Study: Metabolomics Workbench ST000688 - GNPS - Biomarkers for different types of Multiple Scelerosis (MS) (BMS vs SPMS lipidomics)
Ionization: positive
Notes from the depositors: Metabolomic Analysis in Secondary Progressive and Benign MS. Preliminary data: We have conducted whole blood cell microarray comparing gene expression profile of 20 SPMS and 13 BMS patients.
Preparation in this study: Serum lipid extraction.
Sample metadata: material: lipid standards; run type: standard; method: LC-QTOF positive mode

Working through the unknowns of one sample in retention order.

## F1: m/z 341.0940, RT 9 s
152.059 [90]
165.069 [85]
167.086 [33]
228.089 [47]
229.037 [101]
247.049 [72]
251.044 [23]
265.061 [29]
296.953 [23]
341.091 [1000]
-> Ion formula C19H18O4P+; adduct and structure open.

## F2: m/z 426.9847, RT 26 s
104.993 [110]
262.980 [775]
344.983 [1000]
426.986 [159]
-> Reads as inorganic or metal-containing ion. (p = 0.80)

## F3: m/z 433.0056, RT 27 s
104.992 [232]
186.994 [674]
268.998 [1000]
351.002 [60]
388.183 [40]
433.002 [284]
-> Reads as salt cluster ion (C10H15O10Na6+). (p = 0.83)

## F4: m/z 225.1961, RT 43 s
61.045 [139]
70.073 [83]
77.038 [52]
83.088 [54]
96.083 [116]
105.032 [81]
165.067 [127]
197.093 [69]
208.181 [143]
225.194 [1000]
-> Not annotated.

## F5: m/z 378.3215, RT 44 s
83.088 [27]
100.112 [303] "C6H14N+"
132.102 [45] "C6H14NO2+"
214.954 [22]
256.962 [106]
257.968 [99]
274.973 [15]
275.978 [12]
286.273 [201] "C17H36NO2+ loss of C3H8O3"
378.320 [1000] "C20H44NO5+ precursor"
-> Best ion formula, uncertain: C20H44NO5+. (p = 0.73).
Possible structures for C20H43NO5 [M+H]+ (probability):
  CCCCCCCCCCCCN(CCO)CC(O)COCC(O)CO (in silico) (0.08)
  CCCCCCCCCCCCN(CCOCC(O)CO)CC(O)CO (in silico) (0.07)
  other (0.85)

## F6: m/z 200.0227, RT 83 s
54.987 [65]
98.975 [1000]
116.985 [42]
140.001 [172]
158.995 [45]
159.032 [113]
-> Reads as calcium adduct ion (CaC6H10NO4+). (p = 0.80)

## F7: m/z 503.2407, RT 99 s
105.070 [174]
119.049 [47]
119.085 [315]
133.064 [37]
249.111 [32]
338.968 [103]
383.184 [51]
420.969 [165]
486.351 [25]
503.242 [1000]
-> Small ions: 119.085 C9H11+, 105.070 C8H9+.

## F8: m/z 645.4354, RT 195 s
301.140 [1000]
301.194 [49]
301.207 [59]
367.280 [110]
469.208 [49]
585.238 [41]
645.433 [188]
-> Formula candidates: C38H61O8+ (score 0.26, explains 62%).
